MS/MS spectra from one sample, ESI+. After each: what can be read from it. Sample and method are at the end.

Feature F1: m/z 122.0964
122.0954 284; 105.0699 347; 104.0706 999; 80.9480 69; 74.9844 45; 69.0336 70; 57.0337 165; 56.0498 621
The ion is C8H12N+. The spectrum may be mixed. Elutes at 13.9 min. Collision energy 40.

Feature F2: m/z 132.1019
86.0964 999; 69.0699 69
Tentatively Isoleucine, CCC(C)C(N)C(=O)O or a related isomer (C6H13NO2, [M+H]+). Class: Carboxylic acids and derivatives. Estimated probability 0.53. Elutes at 14.2 min. Collision energy 40.
Peaks:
86.0964: C5H12N+ loss of CH2O2
69.0699: C5H9+ loss of CH5NO2
Ranked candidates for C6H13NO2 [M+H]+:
Isoleucine, CCC(C)C(N)C(=O)O 0.53
Leucine, CC(C)CC(N)C(=O)O 0.09
Norleucine, CCCCC(N)C(=O)O 0.03
something else 0.35

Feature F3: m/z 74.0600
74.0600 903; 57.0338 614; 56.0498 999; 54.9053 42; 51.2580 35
C3H8NO+; most likely C3H7NO as [M+H]+. No structure assigned. Estimated probability 0.80. Elutes at 13.8 min. Collision energy 40.
Peaks:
74.0600: C3H8NO+ (precursor)
57.0338: C3H5O+ loss of NH3
56.0498: C3H6N+ loss of H2O
Ranked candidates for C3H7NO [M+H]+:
2-aminoprop-2-en-1-ol, C=C(N)CO 0.08
Propanamide, CCC(N)=O 0.07
N-Methylacetamide, CNC(C)=O 0.07
Aminoacetone, CC(=O)CN 0.05
3-aminoprop-2-en-1-ol, NC=CCO 0.04
something else 0.69

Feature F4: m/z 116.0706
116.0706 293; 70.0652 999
Proline, O=C(O)C1CCCN1; C5H9NO2, [M+H]+. No standard was run. This scan alone may not settle the call. Estimated probability 0.90. Elutes at 13.9 min. Collision energy 40.
Peaks:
116.0706: C5H10NO2+ (precursor)
70.0652: C4H8N+ pyrrolinium (proline/pyrrolidine immonium)
Ranked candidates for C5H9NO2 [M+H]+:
Proline, O=C(O)C1CCCN1 0.90
something else 0.10

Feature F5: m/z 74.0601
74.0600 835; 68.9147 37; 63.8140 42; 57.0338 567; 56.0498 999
The ion is C3H8NO+. Estimated probability 0.99. Elutes at 14.0 min. Collision energy 40.
Peaks:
74.0600: C3H8NO+ (precursor)
57.0338: C3H5O+ loss of NH3
56.0498: C3H6N+ loss of H2O
Ranked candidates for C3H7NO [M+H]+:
2-aminoprop-2-en-1-ol, C=C(N)CO 0.30
Propanamide, CCC(N)=O 0.12
Aminoacetone, CC(=O)CN 0.09
N-Methylacetamide, CNC(C)=O 0.09
something else 0.40

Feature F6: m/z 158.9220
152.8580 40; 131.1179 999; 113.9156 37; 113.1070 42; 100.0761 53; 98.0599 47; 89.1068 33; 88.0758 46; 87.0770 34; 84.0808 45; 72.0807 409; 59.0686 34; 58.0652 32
Formula: undetermined. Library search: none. Elutes at 14.1 min. Collision energy 40.

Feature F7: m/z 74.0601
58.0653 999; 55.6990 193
The ion is C3H8NO+. This scan alone may not settle the call. Elutes at 14.0 min. Collision energy 40.

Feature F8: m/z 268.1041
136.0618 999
Ion formula probably C10H14N5O4+. Estimated probability 0.89. Elutes at 13.9 min. Collision energy 40.
Peaks:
136.0618: C5H6N5+ loss of C5H8O4
Ranked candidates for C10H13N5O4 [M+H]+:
2-(hydroxymethyl)-5-(2-imino-1H-purin-9-yl)oxolane-3,4-diol, N=c1nc2c(c[nH]1)ncn2C1OC(CO)C(O)C1O 0.14
Adenosine, Nc1ncnc2c1ncn2C1OC(CO)C(O)C1O 0.06
Nc1nncc2c1ncn2C1OC(CO)C(O)C1O 0.03
something else 0.77

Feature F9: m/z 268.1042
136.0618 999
The ion is C10H14N5O4+. This scan alone may not settle the call. Estimated probability 0.96. Elutes at 14.1 min. Collision energy 40.
Peaks:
136.0618: C5H6N5+ loss of C5H8O4
Ranked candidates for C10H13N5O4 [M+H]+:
2-(hydroxymethyl)-5-(2-imino-1H-purin-9-yl)oxolane-3,4-diol, N=c1nc2c(c[nH]1)ncn2C1OC(CO)C(O)C1O 0.15
Adenosine, Nc1ncnc2c1ncn2C1OC(CO)C(O)C1O 0.08
Nc1nncc2c1ncn2C1OC(CO)C(O)C1O 0.05
2-(6-aminopurin-9-yl)oxane-3,4,5-triol, Nc1ncnc2c1ncn2C1OCC(O)C(O)C1O 0.05
something else 0.67

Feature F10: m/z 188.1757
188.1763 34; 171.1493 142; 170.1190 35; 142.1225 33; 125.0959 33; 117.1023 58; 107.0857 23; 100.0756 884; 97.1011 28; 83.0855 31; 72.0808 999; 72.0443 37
[M+H]+ of C9H21N3O; probably N8-Acetylspermidine, CC(=O)NCCCCNCCCN or a near isomer. Class: Carboximidic acids and derivatives. Estimated probability 0.71. Elutes at 14.2 min. Collision energy 40.
Peaks:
188.1763: C9H22N3O+ (precursor)
171.1493: C9H19N2O+ loss of NH3
117.1023: C5H13N2O+ loss of C4H9N
100.0756: C5H10NO+ loss of C4H12N2
72.0808: C4H10N+ loss of C5H12N2O
Ranked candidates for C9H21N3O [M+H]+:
N1-Acetylspermidine, CC(=O)NCCCNCCCCN 0.30
N8-Acetylspermidine, CC(=O)NCCCCNCCCN 0.06
something else 0.64

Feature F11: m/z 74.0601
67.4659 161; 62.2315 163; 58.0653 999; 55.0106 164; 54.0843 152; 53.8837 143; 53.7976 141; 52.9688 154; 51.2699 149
The ion is C3H8NO+. Some main peaks are unassigned, so the spectrum may be mixed. Elutes at 14.2 min. Collision energy 40.

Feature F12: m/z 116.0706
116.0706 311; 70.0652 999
Proline, O=C(O)C1CCCN1; C5H9NO2, [M+H]+. No standard was run. This scan alone may not settle the call. Estimated probability 0.90. Elutes at 14.1 min. Collision energy 40.
Peaks:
116.0706: C5H10NO2+ (precursor)
70.0652: C4H8N+ pyrrolinium (proline/pyrrolidine immonium)
Ranked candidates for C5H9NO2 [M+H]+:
Proline, O=C(O)C1CCCN1 0.90
something else 0.10

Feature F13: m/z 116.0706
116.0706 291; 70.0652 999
Proline, O=C(O)C1CCCN1; C5H9NO2, [M+H]+. No standard was run. This scan alone may not settle the call. Estimated probability 0.90. Elutes at 14.3 min. Collision energy 40.
Peaks:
116.0706: C5H10NO2+ (precursor)
70.0652: C4H8N+ pyrrolinium (proline/pyrrolidine immonium)
Ranked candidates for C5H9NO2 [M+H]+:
Proline, O=C(O)C1CCCN1 0.90
something else 0.10

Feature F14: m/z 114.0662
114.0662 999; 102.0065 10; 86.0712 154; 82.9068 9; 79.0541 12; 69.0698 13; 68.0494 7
Tentatively Creatinine, CN1CC(=O)NC1=N or a related isomer (C4H7N3O, [M+H]+). Estimated probability 0.51. Elutes at 14.1 min. Collision energy 40.
Peaks:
114.0662: C4H8N3O+ (precursor)
86.0712: C3H8N3+ loss of CO
Ranked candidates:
Creatinine, CN1CC(=O)NC1=N as [M+H]+ 0.36
Creatine, CN(CC(=O)O)C(=N)N as [M+H-H2O]+ 0.07
something else 0.57

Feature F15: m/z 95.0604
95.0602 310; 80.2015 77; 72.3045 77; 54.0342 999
The ion is C5H7N2+. This scan alone may not settle the call. Estimated probability 0.97. Elutes at 14.1 min. Collision energy 40.
Peaks:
95.0602: C5H7N2+ (precursor)
54.0342: C3H4N+ loss of C2H3N

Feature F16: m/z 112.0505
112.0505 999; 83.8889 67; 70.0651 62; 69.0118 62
The ion is C4H6N3O+. This scan alone may not settle the call. Elutes at 14.1 min. Collision energy 40.

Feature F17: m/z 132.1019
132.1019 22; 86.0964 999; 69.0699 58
Tentatively Isoleucine, CCC(C)C(N)C(=O)O or a related isomer (C6H13NO2, [M+H]+). Class: Carboxylic acids and derivatives. Estimated probability 0.53. Elutes at 13.8 min. Collision energy 40.
Peaks:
132.1019: C6H14NO2+ (precursor)
86.0964: C5H12N+ loss of CH2O2
69.0699: C5H9+ loss of CH5NO2
Ranked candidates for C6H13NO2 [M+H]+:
Isoleucine, CCC(C)C(N)C(=O)O 0.53
Leucine, CC(C)CC(N)C(=O)O 0.09
Norleucine, CCCCC(N)C(=O)O 0.03
something else 0.35

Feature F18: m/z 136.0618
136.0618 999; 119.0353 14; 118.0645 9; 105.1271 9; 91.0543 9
The ion is C5H6N5+. Elutes at 14.0 min. Collision energy 40.

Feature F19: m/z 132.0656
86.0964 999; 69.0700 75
Ion formula probably C5H10NO3+. The call may need more than this one scan. Some main peaks are unassigned, so the spectrum may be mixed. The spectrum may be mixed. Elutes at 13.9 min. Collision energy 40.

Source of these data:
Sample origin: Homo sapiens
MS platform: Thermo Q Exactive Plus Orbitrap
Clinical group: glioblastoma
Material: tumor-infiltrating myeloid cells
Sample: chromatography: HILIC; Water''s Xbridge amide (100 x 3mm, 3.5 um); treatment: Tumor
Project: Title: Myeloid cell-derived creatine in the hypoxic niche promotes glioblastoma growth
